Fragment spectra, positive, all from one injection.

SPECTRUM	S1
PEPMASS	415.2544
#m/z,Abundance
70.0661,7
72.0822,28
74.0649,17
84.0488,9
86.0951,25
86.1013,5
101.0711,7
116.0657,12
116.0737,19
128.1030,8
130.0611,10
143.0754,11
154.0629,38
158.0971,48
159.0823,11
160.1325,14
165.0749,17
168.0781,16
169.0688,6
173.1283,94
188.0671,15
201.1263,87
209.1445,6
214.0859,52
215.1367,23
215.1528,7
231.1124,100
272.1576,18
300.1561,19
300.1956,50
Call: Low-mass fragments fit 158.0971 C11H12N+, 101.0711 C4H9N2O+, 70.0661 C4H8N+. Retention 338 s.

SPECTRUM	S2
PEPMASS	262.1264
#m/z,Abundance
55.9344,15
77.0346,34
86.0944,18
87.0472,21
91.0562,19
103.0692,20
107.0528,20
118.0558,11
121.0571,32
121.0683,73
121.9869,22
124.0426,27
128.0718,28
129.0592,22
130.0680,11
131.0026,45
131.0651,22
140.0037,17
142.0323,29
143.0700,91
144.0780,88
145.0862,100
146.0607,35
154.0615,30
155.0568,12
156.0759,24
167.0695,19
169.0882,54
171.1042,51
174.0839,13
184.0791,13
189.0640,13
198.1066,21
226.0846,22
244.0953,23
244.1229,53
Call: Tentative composition C14H17N2O3+. The selected precursor is its M+1 isotope peak. Retention 345 s.

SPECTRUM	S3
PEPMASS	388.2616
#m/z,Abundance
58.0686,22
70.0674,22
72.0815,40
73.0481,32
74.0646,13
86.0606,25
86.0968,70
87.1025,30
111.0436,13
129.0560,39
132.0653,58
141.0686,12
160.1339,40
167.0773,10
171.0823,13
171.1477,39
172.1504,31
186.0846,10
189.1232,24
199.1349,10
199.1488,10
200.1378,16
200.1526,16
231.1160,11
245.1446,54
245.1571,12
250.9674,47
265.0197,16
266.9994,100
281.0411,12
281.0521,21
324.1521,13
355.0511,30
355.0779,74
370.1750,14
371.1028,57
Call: Tentative composition C18H35N4O5+. The selected precursor is its M+1 isotope peak. Retention 338 s.

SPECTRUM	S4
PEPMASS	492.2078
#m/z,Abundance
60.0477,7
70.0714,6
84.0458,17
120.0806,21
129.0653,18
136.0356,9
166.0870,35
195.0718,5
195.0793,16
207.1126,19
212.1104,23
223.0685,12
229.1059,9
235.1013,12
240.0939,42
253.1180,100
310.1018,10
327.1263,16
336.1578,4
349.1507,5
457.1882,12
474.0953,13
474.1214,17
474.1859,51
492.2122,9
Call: Tentative composition C22H30N5O8+. Retention 344 s.
Peak formulas, by exact mass: 492.2122: C22H30N5O8+ (precursor); 349.1507: C16H21N4O5+; 327.1263: C20H15N4O+; 253.1180: C12H17N2O4+; 240.0939: C5H14N5O6+; 223.0685: C5H11N4O6+; 207.1126: C11H15N2O2+; 195.0718: C4H11N4O5+; 166.0870: C9H12NO2+; 129.0653: C5H9N2O2+; 120.0806: C8H10N+

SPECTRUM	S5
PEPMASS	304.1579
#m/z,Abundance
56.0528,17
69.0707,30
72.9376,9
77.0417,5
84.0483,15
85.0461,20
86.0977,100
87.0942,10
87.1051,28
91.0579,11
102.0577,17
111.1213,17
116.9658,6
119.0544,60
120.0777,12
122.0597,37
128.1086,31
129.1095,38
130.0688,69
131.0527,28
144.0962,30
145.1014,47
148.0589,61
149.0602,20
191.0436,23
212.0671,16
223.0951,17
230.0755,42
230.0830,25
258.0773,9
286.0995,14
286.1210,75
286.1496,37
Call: Tentative composition C13H23N2O6+. The selected precursor is its M+1 isotope peak. Retention 338 s.

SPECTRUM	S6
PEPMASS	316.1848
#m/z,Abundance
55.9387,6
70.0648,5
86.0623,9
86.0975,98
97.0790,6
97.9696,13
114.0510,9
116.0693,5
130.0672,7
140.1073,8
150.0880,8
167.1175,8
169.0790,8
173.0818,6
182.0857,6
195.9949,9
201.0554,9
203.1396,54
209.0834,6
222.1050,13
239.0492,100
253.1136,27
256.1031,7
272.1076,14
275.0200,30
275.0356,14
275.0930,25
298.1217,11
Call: Low-mass fragments fit 86.0975 C5H12N+, 70.0648 C4H8N+. Possible markers: 86.0975 (leucine or isoleucine immonium). Retention 341 s.

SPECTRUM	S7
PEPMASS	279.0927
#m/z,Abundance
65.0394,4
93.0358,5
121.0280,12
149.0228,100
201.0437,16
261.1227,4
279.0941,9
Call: Ranked ion formulas (unconfirmed): C10H20N2O3PS+, score 0.15. Retention 342 s.

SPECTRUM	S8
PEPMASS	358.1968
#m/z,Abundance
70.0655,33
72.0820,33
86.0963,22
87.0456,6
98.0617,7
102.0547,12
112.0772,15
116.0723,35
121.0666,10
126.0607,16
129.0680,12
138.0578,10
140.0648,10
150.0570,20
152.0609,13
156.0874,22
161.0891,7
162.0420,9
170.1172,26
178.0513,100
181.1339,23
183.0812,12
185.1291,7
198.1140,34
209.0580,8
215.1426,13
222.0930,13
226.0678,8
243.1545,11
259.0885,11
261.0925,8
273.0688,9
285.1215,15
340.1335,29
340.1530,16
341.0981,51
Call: Low-mass fragments fit 102.0547 C4H8NO2+, 86.0963 C5H12N+, 72.0820 C4H10N+, 70.0655 C4H8N+. Possible markers: 86.0963 (leucine or isoleucine immonium), 70.0655 (proline immonium). Retention 344 s.

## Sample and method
Source given for the study: vinegar
Acquired on: Agilent 5977B,  TripleTOF5600
Sample: material: commercial vinegar
Title: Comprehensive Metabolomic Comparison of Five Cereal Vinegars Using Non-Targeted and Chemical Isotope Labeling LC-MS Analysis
Keywords: GC-MS, LC-MS
Accession: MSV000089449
